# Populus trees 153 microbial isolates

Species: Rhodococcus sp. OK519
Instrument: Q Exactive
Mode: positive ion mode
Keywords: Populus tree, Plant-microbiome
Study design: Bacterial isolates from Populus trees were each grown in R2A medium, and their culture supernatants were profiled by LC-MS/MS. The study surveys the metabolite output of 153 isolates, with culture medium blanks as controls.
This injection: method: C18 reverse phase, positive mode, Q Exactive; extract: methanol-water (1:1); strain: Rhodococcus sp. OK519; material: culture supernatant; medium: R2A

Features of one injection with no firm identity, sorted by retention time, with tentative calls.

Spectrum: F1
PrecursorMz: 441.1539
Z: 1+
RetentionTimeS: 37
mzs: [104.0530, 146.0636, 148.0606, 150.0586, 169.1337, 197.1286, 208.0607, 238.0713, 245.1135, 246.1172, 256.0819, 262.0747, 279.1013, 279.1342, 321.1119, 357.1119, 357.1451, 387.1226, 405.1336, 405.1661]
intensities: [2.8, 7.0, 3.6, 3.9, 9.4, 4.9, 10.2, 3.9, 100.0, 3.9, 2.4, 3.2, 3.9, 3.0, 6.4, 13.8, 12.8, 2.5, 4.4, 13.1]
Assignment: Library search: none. Formula candidates: C16H29N2O10S+ (score 0.17, explains 90%). By mass alone: 169.1337 C9H17N2O+.

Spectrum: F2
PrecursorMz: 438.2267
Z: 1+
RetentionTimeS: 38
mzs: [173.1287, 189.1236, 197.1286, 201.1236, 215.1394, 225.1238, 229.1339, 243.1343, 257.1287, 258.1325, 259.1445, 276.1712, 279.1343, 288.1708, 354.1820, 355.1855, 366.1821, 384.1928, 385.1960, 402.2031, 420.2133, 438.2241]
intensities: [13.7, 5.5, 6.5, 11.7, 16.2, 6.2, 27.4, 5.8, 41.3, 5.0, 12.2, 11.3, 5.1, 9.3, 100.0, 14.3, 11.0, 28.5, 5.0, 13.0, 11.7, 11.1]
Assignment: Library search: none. Formula candidates: C18H36N3O7S+ (score 0.13, explains 85%); C20H33N5O4P+ (score 0.08, explains 86%). By mass alone: 173.1287 C8H17N2O2+.

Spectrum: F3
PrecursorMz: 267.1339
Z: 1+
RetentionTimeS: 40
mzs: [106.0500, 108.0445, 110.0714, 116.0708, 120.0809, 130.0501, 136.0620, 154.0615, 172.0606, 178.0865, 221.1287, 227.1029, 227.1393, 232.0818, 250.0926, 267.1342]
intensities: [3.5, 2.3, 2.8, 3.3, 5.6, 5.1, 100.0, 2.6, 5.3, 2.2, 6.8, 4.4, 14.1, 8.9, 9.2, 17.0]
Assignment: Composition C13H19N2O4+; not identified further. A better scan would help confirm this.

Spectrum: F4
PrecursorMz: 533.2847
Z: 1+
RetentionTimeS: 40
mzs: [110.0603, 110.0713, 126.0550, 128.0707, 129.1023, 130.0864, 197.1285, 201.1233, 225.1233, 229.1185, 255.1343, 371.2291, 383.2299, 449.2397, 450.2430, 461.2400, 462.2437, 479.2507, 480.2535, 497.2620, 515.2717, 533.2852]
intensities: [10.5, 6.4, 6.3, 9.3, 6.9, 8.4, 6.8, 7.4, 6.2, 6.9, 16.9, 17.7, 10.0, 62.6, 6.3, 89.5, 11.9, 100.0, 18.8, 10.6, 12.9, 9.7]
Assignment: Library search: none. No confident formula. By mass alone: 130.0864 C6H12NO2+, 129.1023 C6H13N2O+, 128.0707 C6H10NO2+, 126.0550 C6H8NO2+, 110.0713 C5H8N3+, 110.0603 C6H8NO+.

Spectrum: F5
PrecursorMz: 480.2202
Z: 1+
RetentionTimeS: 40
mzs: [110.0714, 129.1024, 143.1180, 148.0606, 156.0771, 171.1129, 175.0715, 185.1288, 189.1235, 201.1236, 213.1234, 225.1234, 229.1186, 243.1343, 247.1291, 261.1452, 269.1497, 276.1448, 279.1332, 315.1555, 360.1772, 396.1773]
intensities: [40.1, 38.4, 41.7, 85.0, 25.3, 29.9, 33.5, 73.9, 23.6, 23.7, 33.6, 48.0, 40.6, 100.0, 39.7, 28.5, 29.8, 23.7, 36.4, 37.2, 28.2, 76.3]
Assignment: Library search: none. Formula candidates: C19H34N3O11+ (score 0.09, explains 95%). By mass alone: 171.1129 C8H15N2O2+, 156.0771 C6H10N3O2+, 148.0606 C5H10NO4+, 143.1180 C7H15N2O+, 129.1024 C6H13N2O+, 110.0714 C5H8N3+. Possible markers: 110.0714 (histidine immonium).

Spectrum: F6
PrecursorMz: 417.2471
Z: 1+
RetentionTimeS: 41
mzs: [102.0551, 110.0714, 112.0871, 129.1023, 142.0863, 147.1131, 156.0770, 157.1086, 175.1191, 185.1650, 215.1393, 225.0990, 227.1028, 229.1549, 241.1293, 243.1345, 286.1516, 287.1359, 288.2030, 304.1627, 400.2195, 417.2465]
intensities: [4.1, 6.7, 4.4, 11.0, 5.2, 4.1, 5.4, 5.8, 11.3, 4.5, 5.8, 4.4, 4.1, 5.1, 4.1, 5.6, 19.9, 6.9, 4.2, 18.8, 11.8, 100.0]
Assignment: Likely formula C17H32N6O6 ([M+H]+, ion C17H33N6O6+). Confidence 0.81.
Peaks:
- 102.0551: C4H8NO2+
- 110.0714: C5H8N3+
- 112.0871: C5H10N3+
- 129.1023: C6H13N2O+
- 142.0863: C7H12NO2+
- 147.1131: C6H15N2O2+
- 156.0770: C6H10N3O2+
- 157.1086: C6H13N4O+
- 175.1191: C6H15N4O2+
- 185.1650: C10H21N2O+
- 215.1393: C10H19N2O3+
- 225.0990: C9H13N4O3+
- 227.1028: C10H15N2O4+
- 229.1549: C11H21N2O3+
- 241.1293: C10H17N4O3+
- 243.1345: C11H19N2O4+
- 286.1516: C11H20N5O4+
- 287.1359: C11H19N4O5+
- 288.2030: C12H26N5O3+
- 304.1627: C11H22N5O5+
- 400.2195: C17H30N5O6+ loss of NH3
- 417.2465: C17H33N6O6+ (precursor)

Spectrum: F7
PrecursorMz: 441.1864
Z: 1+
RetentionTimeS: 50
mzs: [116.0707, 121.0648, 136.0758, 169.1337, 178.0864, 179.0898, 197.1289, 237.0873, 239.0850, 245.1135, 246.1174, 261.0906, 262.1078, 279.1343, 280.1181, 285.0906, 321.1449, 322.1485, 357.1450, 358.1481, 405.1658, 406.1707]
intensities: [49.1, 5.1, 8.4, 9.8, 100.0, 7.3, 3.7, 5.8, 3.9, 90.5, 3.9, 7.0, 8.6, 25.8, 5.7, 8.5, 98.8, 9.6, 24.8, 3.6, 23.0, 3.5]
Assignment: Likely formula C20H28N2O9 ([M+H]+, ion C20H29N2O9+). A better scan would help confirm this. Confidence 0.88.
Peaks:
- 116.0707: C5H10NO2+
- 121.0648: C8H9O+
- 136.0758: C8H10NO+
- 169.1337: C9H17N2O+
- 178.0864: C10H12NO2+
- 237.0873: C11H13N2O4+
- 245.1135: C10H17N2O5+
- 261.0906: C18H13O2+
- 262.1078: C14H16NO4+
- 279.1343: C14H19N2O4+
- 280.1181: C14H18NO5+
- 321.1449: C16H21N2O5+
- 357.1450: C19H21N2O5+ loss of CH8O4
- 405.1658: C20H25N2O7+ loss of 2 H2O

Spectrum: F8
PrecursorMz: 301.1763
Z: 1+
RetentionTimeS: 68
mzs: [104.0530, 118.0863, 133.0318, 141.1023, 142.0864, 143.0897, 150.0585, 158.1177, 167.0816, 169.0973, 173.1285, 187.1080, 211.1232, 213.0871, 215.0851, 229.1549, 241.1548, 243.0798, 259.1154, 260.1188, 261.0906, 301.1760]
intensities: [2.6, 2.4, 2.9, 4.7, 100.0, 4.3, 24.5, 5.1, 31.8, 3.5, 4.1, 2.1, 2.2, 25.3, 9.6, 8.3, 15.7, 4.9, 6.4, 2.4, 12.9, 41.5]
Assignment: Likely formula C14H24N2O5 ([M+H]+, ion C14H25N2O5+). Class: Carboxylic acids and derivatives. Confidence 0.84.
Peaks:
- 141.1023: C7H13N2O+
- 142.0864: C7H12NO2+
- 158.1177: C8H16NO2+
- 167.0816: C8H11N2O2+
- 173.1285: C8H17N2O2+
- 213.0871: C9H13N2O4+ loss of C5H12O
- 229.1549: C11H21N2O3+ loss of C3H4O2
- 241.1548: C12H21N2O3+ loss of C2H4O2
- 301.1760: C14H25N2O5+ (precursor)

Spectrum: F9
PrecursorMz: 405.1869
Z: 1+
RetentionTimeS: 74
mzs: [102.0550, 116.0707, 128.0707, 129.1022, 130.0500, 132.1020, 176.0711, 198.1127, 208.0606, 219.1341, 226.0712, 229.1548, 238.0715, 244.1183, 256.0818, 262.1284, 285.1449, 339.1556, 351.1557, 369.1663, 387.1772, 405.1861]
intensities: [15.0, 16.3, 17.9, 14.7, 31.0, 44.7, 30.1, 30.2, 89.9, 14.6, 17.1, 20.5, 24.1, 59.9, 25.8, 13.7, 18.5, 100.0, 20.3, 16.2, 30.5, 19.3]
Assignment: Likely formula C17H28N2O9 ([M+H]+, ion C17H29N2O9+). Class: Carboxylic acids and derivatives. Confidence 0.84.
Peaks:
- 102.0550: C4H8NO2+
- 116.0707: C5H10NO2+
- 128.0707: C6H10NO2+
- 129.1022: C6H13N2O+
- 130.0500: C5H8NO3+
- 132.1020: C6H14NO2+
- 176.0711: C10H10NO2+
- 198.1127: C10H16NO3+
- 208.0606: C10H10NO4+
- 219.1341: C9H19N2O4+
- 226.0712: C10H12NO5+
- 229.1548: C11H21N2O3+
- 244.1183: C11H18NO5+
- 256.0818: C11H14NO6+
- 262.1284: C11H20NO6+
- 285.1449: C13H21N2O5+
- 339.1556: C16H23N2O6+ loss of CH6O3
- 351.1557: C17H23N2O6+ loss of 3 H2O
- 369.1663: C17H25N2O7+ loss of 2 H2O
- 387.1772: C17H27N2O8+ loss of H2O
- 405.1861: C17H29N2O9+ (precursor)

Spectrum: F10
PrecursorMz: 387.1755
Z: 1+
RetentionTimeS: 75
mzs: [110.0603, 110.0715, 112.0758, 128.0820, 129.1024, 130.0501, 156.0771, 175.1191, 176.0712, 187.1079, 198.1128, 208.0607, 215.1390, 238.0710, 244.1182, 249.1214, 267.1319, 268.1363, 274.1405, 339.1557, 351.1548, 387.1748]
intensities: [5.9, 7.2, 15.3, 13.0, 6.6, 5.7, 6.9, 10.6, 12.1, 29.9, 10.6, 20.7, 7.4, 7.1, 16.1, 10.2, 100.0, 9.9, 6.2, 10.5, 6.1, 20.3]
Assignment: Ion formula probably C15H28N2NaO8+. A better scan would help confirm this. Confidence 0.76.
Peaks:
- 110.0603: C6H8NO+
- 112.0758: C6H10NO+
- 129.1024: C6H13N2O+
- 130.0501: C5H8NO3+
- 176.0712: C10H10NO2+
- 187.1079: C8H15N2O3+
- 198.1128: C10H16NO3+
- 208.0607: C10H10NO4+
- 215.1390: C10H19N2O3+
- 244.1182: C11H18NO5+
- 249.1214: C11H18N2NaO3+
- 267.1319: C11H20N2NaO4+
- 387.1748: C15H28N2NaO8+ (precursor)

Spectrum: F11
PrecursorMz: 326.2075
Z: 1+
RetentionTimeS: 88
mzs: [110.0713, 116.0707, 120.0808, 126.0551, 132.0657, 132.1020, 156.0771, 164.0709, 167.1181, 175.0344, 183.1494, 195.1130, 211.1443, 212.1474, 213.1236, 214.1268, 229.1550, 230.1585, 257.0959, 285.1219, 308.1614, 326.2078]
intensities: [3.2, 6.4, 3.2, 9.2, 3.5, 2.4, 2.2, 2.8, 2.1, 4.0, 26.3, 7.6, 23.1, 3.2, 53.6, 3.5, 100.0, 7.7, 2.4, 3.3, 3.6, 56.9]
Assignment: Tentatively Pro-Pro-Ile, CCC(C)C(NC(=O)C1CCCN1C(=O)C1CCCN1)C(=O)O or a related isomer (C16H27N3O4, [M+H]+). Class: Polypeptides. Confidence 0.51.
Peaks:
- 116.0707: C5H10NO2+
- 126.0551: C6H8NO2+
- 183.1494: C10H19N2O+
- 195.1130: C10H15N2O2+
- 211.1443: C11H19N2O2+
- 213.1236: C10H17N2O3+
- 229.1550: C11H21N2O3+ loss of C5H7NO
- 326.2078: C16H28N3O4+ (precursor)
Structure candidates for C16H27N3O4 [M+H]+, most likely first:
- Pro-Ile-Pro, CCC(C)C(NC(=O)C1CCCN1)C(=O)N1CCCC1C(=O)O, p=20%
- Pro-Pro-Ile, CCC(C)C(NC(=O)C1CCCN1C(=O)C1CCCN1)C(=O)O, p=11%
- Pro-Leu-Pro, CC(C)CC(NC(=O)C1CCCN1)C(=O)N1CCCC1C(=O)O, p=8%
- Pro-Pro-Leu, CC(C)CC(NC(=O)C1CCCN1C(=O)C1CCCN1)C(=O)O, p=5%
- none of these, p=56%

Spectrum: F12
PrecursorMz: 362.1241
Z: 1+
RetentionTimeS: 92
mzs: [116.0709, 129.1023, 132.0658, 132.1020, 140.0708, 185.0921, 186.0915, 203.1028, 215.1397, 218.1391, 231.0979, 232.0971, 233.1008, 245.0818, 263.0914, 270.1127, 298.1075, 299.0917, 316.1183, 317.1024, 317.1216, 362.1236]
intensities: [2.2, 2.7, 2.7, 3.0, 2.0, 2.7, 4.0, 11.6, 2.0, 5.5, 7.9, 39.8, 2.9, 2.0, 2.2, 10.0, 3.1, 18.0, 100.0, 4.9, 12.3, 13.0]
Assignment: Likely formula C18H19NO7 ([M+H]+, ion C18H20NO7+). Confidence 0.72.
Peaks:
- 186.0915: C12H12NO+
- 232.0971: C13H14NO3+
- 270.1127: C16H16NO3+ loss of C2H4O4
- 299.0917: C17H15O5+ loss of CH5NO2
- 316.1183: C17H18NO5+ loss of CH2O2
- 317.1024: C17H17O6+ loss of CH3NO
- 362.1236: C18H20NO7+ (precursor)

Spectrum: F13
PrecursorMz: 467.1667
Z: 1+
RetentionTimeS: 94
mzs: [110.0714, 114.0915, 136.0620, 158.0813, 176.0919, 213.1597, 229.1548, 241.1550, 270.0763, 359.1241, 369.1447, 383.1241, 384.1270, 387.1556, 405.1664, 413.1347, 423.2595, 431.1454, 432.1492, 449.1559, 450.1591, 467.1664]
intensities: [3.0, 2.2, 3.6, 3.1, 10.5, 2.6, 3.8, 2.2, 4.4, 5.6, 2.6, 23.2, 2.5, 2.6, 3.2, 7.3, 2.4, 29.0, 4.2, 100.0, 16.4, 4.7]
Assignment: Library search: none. No confident formula. Losses from the precursor: H2O to 449.1559, 2 H2O to 431.1454.

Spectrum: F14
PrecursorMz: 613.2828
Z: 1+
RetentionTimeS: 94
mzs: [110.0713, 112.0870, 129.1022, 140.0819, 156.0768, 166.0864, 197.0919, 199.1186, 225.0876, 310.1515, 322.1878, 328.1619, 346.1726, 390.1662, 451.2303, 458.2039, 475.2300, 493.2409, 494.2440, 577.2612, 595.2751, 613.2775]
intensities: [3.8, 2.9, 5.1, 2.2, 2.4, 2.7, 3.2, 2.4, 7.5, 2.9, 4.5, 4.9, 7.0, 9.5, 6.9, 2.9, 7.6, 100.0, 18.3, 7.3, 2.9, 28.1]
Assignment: Ion formula probably C26H41N6O11+. Confidence 0.71.
Peaks:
- 129.1022: C6H13N2O+
- 322.1878: C15H24N5O3+
- 328.1619: C13H22N5O5+
- 346.1726: C13H24N5O6+
- 390.1662: C19H24N3O6+
- 451.2303: C20H31N6O6+
- 577.2612: C26H37N6O9+ loss of 2 H2O
- 613.2775: C26H41N6O11+ (precursor)

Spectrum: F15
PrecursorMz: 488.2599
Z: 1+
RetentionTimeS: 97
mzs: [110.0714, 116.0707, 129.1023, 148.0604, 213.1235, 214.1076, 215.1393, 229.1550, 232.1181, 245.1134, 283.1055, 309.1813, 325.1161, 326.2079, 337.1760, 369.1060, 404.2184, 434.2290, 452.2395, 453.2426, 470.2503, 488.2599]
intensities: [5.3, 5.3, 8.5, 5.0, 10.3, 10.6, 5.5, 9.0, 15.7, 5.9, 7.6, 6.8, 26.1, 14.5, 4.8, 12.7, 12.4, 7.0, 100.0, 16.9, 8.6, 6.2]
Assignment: Ion formula probably C22H38N3O9+. A better scan would help confirm this. Confidence 0.72.
Peaks:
- 110.0714: C5H8N3+
- 116.0707: C5H10NO2+
- 129.1023: C6H13N2O+
- 148.0604: C5H10NO4+
- 213.1235: C10H17N2O3+
- 214.1076: C10H16NO4+
- 215.1393: C10H19N2O3+
- 229.1550: C11H21N2O3+
- 232.1181: C10H18NO5+
- 245.1134: C10H17N2O5+
- 309.1813: C16H25N2O4+
- 325.1161: C15H19NO7+•
- 326.2079: C16H28N3O4+
- 337.1760: C17H25N2O5+
- 404.2184: C21H30N3O5+ loss of CH8O4
- 434.2290: C22H32N3O6+ loss of 3 H2O
- 452.2395: C22H34N3O7+ loss of 2 H2O
- 470.2503: C22H36N3O8+ loss of H2O
- 488.2599: C22H38N3O9+ (precursor)

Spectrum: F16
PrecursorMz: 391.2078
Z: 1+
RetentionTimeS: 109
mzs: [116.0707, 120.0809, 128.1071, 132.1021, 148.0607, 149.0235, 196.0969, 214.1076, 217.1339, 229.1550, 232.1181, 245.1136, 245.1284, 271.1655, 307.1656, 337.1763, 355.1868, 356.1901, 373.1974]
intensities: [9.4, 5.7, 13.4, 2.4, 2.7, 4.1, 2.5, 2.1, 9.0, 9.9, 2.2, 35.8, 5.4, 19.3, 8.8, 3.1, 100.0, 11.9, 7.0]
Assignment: Likely formula C17H30N2O8 ([M+H]+, ion C17H31N2O8+). Class: Carboxylic acids and derivatives. A better scan would help confirm this. Confidence 0.91.
Peaks:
- 116.0707: C5H10NO2+
- 120.0809: C8H10N+
- 128.1071: C7H14NO+
- 149.0235: C8H5O3+
- 229.1550: C11H21N2O3+
- 245.1136: C10H17N2O5+
- 245.1284: C14H17N2O2+
- 271.1655: C13H23N2O4+
- 307.1656: C16H23N2O4+ loss of CH8O4
- 355.1868: C17H27N2O6+ loss of 2 H2O
- 373.1974: C17H29N2O7+ loss of H2O
Structure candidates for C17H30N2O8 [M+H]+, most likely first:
- CC(C)CC(NC(=O)C1CCCN1CC(=O)C(O)C(O)C(O)CO)C(=O)O (in silico), p=10%
- none of these, p=90%

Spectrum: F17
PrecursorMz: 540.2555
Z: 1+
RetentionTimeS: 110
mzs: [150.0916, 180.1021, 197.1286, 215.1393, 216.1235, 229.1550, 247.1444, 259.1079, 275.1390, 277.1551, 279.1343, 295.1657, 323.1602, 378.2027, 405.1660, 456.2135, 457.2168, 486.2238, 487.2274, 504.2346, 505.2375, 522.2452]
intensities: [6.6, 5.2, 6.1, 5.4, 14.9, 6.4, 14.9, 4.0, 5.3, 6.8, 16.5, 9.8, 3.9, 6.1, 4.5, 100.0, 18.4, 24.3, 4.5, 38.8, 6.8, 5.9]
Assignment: Ion formula probably C25H38N3O10+. Confidence 0.53.
Peaks:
- 150.0916: C9H12NO+
- 180.1021: C10H14NO2+
- 197.1286: C10H17N2O2+
- 215.1393: C10H19N2O3+
- 216.1235: C10H18NO4+
- 229.1550: C11H21N2O3+
- 247.1444: C14H19N2O2+
- 275.1390: C15H19N2O3+
- 277.1551: C15H21N2O3+
- 279.1343: C14H19N2O4+
- 295.1657: C15H23N2O4+
- 378.2027: C19H28N3O5+
- 405.1660: C20H25N2O7+
- 456.2135: C24H30N3O6+ loss of CH8O4
- 486.2238: C25H32N3O7+ loss of 3 H2O
- 504.2346: C25H34N3O8+ loss of 2 H2O
- 522.2452: C25H36N3O9+ loss of H2O

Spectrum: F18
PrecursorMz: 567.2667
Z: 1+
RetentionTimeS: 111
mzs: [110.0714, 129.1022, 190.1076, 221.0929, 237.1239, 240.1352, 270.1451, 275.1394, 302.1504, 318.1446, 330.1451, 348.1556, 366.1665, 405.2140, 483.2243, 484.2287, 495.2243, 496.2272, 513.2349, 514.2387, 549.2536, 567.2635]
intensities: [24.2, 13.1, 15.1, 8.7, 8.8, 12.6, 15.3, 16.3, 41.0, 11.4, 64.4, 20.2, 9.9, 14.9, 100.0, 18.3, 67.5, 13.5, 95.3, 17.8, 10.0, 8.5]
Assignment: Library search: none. Formula candidates: C26H39N4O10+ (score 0.25, explains 93%). Losses from the precursor: 3 H2O to 513.2349, C6H10O5 to 405.2140. By mass alone: 129.1022 C6H13N2O+, 110.0714 C5H8N3+. Possible markers: 110.0714 (histidine immonium).

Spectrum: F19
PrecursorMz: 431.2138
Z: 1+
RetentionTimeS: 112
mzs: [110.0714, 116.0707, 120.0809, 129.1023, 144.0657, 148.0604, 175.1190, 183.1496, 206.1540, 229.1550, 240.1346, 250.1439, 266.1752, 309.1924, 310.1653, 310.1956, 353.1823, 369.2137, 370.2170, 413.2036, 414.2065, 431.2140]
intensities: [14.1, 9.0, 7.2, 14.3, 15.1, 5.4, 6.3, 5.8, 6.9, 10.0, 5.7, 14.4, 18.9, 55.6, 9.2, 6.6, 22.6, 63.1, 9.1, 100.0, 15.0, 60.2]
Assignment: Ion formula probably C18H31N4O8+. Confidence 0.57.
Peaks:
- 110.0714: C5H8N3+
- 116.0707: C5H10NO2+
- 120.0809: C8H10N+
- 129.1023: C6H13N2O+
- 144.0657: C6H10NO3+
- 148.0604: C5H10NO4+
- 175.1190: C6H15N4O2+
- 183.1496: C10H19N2O+
- 206.1540: C13H20NO+
- 229.1550: C11H21N2O3+
- 240.1346: C11H18N3O3+
- 250.1439: C14H20NO3+
- 266.1752: C15H24NO3+
- 309.1924: C15H25N4O3+
- 310.1653: C16H24NO5+
- 353.1823: C16H25N4O5+ loss of C2H6O3
- 369.2137: C17H29N4O5+ loss of CH2O3
- 413.2036: C18H29N4O7+ loss of H2O
- 431.2140: C18H31N4O8+ (precursor)

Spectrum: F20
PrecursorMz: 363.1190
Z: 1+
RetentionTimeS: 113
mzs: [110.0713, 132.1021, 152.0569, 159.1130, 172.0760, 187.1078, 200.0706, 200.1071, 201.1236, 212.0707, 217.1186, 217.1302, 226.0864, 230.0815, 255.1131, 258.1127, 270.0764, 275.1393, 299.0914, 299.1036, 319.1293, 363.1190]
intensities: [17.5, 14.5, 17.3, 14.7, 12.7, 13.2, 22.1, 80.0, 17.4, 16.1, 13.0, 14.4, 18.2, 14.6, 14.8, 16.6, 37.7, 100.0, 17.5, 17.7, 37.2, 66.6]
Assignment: Ion formula probably C17H19N2O7+. Confidence 0.72.
Peaks:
- 172.0760: C11H10NO+
- 200.0706: C12H10NO2+
- 200.1071: C13H14NO+
- 212.0707: C13H10NO2+
- 226.0864: C14H12NO2+
- 230.0815: C13H12NO3+
- 255.1131: C15H15N2O2+
- 258.1127: C15H16NO3+
- 270.0764: C15H12NO4+ loss of C2H7NO3
- 275.1393: C15H19N2O3+ loss of C2O4
- 299.1036: C16H15N2O4+ loss of CH2O2 + H2O
- 319.1293: C16H19N2O5+ loss of CO2
- 363.1190: C17H19N2O7+ (precursor)

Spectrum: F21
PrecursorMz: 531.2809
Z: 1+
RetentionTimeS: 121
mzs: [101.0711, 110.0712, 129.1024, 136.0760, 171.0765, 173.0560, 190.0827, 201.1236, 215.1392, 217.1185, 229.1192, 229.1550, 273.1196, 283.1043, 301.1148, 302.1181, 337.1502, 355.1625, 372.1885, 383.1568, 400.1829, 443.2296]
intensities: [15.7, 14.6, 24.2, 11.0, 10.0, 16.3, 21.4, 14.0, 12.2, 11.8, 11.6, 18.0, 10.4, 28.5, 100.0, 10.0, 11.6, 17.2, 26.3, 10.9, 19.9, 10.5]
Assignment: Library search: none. Formula candidates: C27H39N4O7+ (score 0.12, explains 95%). By mass alone: 173.0560 C6H9N2O4+, 171.0765 C7H11N2O3+, 136.0760 C8H10NO+, 129.1024 C6H13N2O+, 110.0712 C5H8N3+, 101.0711 C4H9N2O+.

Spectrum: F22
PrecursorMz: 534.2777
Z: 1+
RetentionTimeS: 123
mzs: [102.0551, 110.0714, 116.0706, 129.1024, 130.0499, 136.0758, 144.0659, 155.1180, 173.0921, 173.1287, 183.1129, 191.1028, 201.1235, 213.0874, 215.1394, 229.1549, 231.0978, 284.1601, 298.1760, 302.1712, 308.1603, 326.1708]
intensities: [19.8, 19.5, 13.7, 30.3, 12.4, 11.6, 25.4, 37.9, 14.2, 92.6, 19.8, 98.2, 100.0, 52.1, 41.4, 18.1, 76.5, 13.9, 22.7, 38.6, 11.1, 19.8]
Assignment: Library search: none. Formula candidates: C22H40N5O10+ (score 0.22, explains 100%). By mass alone: 173.1287 C8H17N2O2+, 173.0921 C7H13N2O3+, 155.1180 C8H15N2O+, 144.0659 C6H10NO3+, 136.0758 C8H10NO+, 130.0499 C5H8NO3+, 129.1024 C6H13N2O+, 116.0706 C5H10NO2+, 110.0714 C5H8N3+, 102.0551 C4H8NO2+. Possible markers: 110.0714 (histidine immonium).
